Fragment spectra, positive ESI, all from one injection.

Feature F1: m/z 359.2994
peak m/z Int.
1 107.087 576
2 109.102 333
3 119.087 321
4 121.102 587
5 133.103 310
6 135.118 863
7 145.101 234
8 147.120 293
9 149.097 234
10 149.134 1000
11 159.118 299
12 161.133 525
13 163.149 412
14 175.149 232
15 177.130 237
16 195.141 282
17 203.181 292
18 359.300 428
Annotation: Small ions: 145.101 C11H13+, 121.102 C9H13+, 109.102 C8H13+. No formula scored well. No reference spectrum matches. Retention 10.2 min.

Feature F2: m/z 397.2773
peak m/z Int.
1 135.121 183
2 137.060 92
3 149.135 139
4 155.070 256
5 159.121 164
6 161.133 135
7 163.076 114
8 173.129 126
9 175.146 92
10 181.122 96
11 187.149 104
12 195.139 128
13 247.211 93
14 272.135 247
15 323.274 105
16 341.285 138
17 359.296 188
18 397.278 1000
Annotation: Neutral losses: C2H2O3 to 323.274. Small ions: 161.133 C12H17+. No formula scored well. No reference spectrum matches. Retention 10.2 min.

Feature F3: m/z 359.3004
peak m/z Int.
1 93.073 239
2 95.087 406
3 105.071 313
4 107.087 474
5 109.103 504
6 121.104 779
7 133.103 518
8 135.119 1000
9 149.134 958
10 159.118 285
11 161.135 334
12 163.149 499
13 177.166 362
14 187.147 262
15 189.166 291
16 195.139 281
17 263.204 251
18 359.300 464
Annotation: Small ions: 159.118 C12H15+. No formula scored well. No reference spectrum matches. Retention 10.3 min.

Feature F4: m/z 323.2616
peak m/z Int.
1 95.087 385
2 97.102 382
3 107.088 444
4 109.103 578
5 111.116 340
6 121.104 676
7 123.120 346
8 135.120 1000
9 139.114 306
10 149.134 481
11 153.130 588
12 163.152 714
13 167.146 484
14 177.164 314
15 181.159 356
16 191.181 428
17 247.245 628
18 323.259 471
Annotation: Small ions: 111.116 C8H15+, 97.102 C7H13+. No formula scored well. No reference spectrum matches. Retention 10.3 min.

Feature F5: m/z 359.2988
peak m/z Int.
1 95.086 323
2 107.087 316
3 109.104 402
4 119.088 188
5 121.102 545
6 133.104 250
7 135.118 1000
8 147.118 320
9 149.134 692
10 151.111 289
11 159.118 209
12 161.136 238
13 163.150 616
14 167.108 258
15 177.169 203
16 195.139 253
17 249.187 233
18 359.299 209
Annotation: Small ions: 95.086 C7H11+. No formula scored well. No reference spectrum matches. Retention 10.4 min.

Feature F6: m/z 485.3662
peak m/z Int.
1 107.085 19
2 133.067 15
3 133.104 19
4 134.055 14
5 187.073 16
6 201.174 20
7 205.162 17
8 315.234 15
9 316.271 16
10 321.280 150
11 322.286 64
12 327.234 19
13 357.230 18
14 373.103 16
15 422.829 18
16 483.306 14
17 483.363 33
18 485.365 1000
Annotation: Ion formula probably C31H49O4+. This scan alone may not settle the call. Estimated probability 0.64. Retention 10.5 min.
Peak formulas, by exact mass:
m/z 321.280 C21H37O2+
m/z 315.234 C21H31O2+
m/z 187.073 C12H11O2+
m/z 107.085 C8H11+

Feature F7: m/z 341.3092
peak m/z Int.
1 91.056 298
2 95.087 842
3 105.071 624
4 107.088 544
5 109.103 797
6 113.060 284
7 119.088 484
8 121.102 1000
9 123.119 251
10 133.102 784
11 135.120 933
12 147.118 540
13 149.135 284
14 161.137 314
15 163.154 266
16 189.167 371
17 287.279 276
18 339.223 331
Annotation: Small ions: 121.102 C9H13+, 113.060 C6H9O2+. No formula scored well. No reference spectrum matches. Retention 10.6 min.

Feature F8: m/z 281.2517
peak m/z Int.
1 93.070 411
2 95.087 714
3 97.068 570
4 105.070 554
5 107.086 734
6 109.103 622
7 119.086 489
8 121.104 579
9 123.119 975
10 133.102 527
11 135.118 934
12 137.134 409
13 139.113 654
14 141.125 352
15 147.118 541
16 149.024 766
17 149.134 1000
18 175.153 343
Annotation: No formula scored well. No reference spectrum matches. Retention 10.7 min.

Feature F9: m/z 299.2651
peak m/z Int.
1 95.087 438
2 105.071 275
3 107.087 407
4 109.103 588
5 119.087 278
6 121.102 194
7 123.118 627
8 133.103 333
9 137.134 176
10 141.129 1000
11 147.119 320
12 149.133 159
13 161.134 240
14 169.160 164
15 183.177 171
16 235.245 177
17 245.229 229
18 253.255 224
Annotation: No formula scored well. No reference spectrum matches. Retention 10.7 min.

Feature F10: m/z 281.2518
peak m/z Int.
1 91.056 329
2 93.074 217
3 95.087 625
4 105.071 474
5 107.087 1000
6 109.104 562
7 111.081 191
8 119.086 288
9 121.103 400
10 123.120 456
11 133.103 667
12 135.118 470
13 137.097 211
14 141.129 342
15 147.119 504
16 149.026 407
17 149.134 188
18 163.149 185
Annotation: No formula scored well. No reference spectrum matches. Retention 10.7 min.

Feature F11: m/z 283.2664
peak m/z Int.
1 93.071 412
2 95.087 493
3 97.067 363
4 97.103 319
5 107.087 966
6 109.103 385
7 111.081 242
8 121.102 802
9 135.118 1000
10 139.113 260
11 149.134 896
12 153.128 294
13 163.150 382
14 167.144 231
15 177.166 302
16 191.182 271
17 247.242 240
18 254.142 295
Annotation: No formula scored well. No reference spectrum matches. Retention 10.8 min.

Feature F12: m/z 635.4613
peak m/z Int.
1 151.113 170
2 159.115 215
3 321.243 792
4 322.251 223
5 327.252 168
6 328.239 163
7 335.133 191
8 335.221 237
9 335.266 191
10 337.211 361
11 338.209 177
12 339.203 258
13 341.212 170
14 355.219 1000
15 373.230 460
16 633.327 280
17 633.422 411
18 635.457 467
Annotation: Candidate ion formulas, none certain: C36H63N2O7+ (81% of fragment height). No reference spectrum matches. Retention 10.8 min.

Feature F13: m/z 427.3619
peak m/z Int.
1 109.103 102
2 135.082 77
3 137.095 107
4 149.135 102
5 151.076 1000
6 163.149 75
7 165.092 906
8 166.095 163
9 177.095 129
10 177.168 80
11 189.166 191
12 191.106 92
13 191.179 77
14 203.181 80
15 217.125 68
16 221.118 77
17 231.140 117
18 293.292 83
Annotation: Small ions: 163.149 C12H19+. No formula scored well. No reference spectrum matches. Retention 10.9 min.

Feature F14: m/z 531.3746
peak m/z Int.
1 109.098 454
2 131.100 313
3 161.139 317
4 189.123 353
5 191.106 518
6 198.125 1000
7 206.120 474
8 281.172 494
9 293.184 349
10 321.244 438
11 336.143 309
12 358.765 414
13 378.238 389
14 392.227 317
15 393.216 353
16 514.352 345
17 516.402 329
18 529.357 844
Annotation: Small ions: 161.139 C6H17N4O+. Candidate ion formulas, none certain: C26H51N4O7+ (58% of fragment height). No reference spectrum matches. Retention 10.9 min.

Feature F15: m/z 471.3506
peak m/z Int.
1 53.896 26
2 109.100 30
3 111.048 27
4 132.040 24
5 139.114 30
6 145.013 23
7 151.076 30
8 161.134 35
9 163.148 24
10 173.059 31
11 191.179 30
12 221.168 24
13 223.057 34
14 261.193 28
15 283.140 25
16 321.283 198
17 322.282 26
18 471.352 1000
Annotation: Small ions: 163.148 C12H19+. No formula scored well. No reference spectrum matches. Retention 10.9 min.

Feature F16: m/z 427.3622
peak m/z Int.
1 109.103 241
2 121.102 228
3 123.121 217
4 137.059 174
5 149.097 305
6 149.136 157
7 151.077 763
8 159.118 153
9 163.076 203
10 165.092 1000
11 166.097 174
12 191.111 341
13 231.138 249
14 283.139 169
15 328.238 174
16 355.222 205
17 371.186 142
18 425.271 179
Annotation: Small ions: 121.102 C9H13+. No formula scored well. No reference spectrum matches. Retention 11.0 min.

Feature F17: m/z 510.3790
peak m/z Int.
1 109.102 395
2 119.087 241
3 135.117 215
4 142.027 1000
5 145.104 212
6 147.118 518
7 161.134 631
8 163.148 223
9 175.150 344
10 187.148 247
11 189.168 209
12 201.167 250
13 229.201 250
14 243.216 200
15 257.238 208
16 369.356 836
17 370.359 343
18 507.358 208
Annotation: Ion formula probably C29H52NO6+. Retention 11.0 min.

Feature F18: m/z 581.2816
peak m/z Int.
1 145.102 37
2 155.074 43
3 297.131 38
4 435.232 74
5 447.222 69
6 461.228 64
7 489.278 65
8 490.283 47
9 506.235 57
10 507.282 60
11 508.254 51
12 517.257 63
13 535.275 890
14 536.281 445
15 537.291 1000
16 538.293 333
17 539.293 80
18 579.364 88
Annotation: Neutral losses: CO2 to 537.291, CH2O2 to 535.275. No formula scored well. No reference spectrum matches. Retention 11.1 min.

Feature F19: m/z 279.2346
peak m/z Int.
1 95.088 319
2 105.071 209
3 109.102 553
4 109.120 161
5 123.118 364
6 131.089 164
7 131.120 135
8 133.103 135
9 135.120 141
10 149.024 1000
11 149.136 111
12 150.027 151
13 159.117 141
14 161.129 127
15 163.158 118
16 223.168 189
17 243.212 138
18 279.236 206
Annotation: Neutral losses: 2 H2O to 243.212. Small ions: 123.118 C9H15+, 109.102 C8H13+. No formula scored well. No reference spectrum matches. Retention 11.2 min.

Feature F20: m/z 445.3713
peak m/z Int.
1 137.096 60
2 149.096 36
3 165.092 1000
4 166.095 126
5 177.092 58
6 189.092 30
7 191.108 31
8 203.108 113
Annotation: Ion formula probably C29H49O3+. This scan alone may not settle the call. Retention 11.3 min.

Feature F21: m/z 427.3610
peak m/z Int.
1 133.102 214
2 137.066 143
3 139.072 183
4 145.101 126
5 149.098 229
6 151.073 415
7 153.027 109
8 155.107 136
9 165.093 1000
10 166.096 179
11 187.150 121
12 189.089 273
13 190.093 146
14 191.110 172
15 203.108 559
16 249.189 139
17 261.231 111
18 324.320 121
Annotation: Small ions: 145.101 C11H13+, 133.102 C10H13+. No formula scored well. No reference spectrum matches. Retention 11.3 min.

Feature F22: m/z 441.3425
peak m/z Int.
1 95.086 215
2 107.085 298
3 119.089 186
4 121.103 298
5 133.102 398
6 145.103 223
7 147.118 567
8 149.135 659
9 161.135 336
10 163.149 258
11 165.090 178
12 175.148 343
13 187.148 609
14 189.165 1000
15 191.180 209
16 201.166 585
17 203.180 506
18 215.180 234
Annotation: Small ions: 163.149 C12H19+, 133.102 C10H13+, 95.086 C7H11+. No formula scored well. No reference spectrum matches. Retention 11.5 min.

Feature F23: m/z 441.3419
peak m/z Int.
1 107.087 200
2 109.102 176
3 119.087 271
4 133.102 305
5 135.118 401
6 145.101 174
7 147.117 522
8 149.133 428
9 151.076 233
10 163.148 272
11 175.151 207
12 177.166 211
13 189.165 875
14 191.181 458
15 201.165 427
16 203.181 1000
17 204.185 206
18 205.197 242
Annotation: Small ions: 163.148 C12H19+, 149.133 C11H17+, 147.117 C11H15+, 145.101 C11H13+, 109.102 C8H13+. No formula scored well. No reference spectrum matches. Retention 11.5 min.

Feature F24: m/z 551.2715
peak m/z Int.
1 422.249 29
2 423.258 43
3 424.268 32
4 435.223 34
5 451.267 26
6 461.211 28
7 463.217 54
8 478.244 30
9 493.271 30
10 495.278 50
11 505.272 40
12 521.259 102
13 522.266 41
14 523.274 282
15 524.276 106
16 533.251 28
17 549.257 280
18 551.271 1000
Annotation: Neutral losses: CO to 523.274, CH2O to 521.259. No formula scored well. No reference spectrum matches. Retention 11.6 min.

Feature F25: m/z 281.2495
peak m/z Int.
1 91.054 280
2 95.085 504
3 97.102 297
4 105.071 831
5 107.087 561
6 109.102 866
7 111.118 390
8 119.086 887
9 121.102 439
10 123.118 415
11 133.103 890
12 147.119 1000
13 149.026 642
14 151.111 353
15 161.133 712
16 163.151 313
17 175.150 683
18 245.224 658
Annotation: The ion is C18H33O2+. This scan alone may not settle the call. Estimated probability 0.91. Retention 11.9 min.
Peak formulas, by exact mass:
m/z 245.224 C18H29+ loss of 2 H2O
m/z 151.111 C10H15O+
m/z 123.118 C9H15+
m/z 121.102 C9H13+
m/z 119.086 C9H11+
m/z 111.118 C8H15+
m/z 109.102 C8H13+
m/z 105.071 C8H9+
m/z 97.102 C7H13+
m/z 95.085 C7H11+
m/z 91.054 C7H7+

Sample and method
Listed for the study as a whole: Homo sapiens, Rattus norvegicus
Instrument: maXis
Preparation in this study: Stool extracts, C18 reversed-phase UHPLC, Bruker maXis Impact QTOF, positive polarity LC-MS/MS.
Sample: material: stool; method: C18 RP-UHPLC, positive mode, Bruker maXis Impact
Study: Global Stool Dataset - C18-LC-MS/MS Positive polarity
